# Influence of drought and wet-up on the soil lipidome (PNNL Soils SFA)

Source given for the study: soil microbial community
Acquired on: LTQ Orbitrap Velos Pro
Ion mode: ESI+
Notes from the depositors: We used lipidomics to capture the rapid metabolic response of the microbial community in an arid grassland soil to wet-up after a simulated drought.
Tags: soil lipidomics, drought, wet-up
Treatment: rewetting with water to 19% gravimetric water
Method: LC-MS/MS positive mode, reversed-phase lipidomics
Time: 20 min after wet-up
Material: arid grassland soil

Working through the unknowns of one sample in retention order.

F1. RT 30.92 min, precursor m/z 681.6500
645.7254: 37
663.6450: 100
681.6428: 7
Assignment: Reads as inorganic or metal-containing ion.

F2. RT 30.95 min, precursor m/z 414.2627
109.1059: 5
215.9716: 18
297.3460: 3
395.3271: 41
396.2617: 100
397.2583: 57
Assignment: Ion formula C25H36NO4+; adduct and structure open. A better scan would help confirm this.

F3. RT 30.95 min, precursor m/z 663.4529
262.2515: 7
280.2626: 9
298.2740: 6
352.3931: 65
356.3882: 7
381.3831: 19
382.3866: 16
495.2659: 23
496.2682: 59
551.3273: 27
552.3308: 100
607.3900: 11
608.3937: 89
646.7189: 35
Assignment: Ion formula C42H64O4P+; adduct and structure open.
